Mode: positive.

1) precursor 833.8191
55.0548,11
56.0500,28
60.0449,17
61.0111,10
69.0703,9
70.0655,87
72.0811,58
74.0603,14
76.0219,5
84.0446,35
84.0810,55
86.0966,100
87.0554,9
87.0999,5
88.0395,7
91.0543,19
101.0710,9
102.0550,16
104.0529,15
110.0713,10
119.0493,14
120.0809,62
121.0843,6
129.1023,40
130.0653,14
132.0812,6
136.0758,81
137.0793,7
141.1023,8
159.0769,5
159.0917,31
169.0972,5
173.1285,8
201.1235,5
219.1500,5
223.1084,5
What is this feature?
By mass alone: 136.0758 C8H10NO+, 86.0966 C5H12N+, 70.0655 C4H8N+. Possible markers: 136.0758 (tyrosine immonium), 86.0966 (leucine or isoleucine immonium), 70.0655 (proline immonium). It comes off at 283 s.

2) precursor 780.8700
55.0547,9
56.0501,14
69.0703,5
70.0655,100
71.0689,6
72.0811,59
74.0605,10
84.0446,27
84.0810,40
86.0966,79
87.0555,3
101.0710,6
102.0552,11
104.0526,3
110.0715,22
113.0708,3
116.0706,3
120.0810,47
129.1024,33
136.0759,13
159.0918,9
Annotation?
By mass alone: 86.0966 C5H12N+, 72.0811 C4H10N+, 70.0655 C4H8N+. Possible markers: 86.0966 (leucine or isoleucine immonium), 70.0655 (proline immonium). It comes off at 295 s.

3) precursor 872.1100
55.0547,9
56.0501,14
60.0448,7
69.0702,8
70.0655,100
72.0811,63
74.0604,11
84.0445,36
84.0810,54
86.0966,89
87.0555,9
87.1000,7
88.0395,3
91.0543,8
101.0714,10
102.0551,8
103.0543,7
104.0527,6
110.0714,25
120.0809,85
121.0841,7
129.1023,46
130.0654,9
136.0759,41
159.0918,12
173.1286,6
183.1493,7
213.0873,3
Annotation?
By mass alone: 120.0809 C8H10N+, 86.0966 C5H12N+, 70.0655 C4H8N+. Possible markers: 120.0809 (phenylalanine immonium), 86.0966 (leucine or isoleucine immonium), 70.0655 (proline immonium). It comes off at 304 s.

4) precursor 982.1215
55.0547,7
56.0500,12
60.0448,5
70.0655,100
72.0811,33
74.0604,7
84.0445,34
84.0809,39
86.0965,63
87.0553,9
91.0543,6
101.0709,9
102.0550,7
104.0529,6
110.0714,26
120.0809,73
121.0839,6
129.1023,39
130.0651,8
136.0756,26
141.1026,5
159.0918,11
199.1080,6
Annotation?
By mass alone: 120.0809 C8H10N+, 86.0965 C5H12N+, 70.0655 C4H8N+. Possible markers: 120.0809 (phenylalanine immonium), 86.0965 (leucine or isoleucine immonium), 70.0655 (proline immonium). It comes off at 310 s.

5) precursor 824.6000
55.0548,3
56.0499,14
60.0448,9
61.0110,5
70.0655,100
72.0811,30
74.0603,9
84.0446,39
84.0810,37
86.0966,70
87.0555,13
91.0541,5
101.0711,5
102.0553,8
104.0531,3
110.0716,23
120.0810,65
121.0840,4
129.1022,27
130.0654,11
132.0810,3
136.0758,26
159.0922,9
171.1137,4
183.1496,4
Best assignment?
By mass alone: 120.0810 C8H10N+, 86.0966 C5H12N+, 70.0655 C4H8N+. Possible markers: 120.0810 (phenylalanine immonium), 86.0966 (leucine or isoleucine immonium), 70.0655 (proline immonium). It comes off at 317 s.

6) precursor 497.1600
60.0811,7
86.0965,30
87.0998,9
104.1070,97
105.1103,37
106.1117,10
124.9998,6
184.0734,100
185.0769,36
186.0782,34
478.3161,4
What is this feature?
By mass alone: 104.1070 C5H14NO+, 86.0965 C5H12N+, 60.0811 C3H10N+. Possible markers: 104.1070 (choline). It comes off at 350 s.

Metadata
Source: Mus musculus
Acquired on: Q Exactive
Material: liver
Extract: methanol-water (1:1)
Method: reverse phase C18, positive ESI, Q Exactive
Project: ABX 3D Mouse Plates 1-16
Tags: 3DMouse
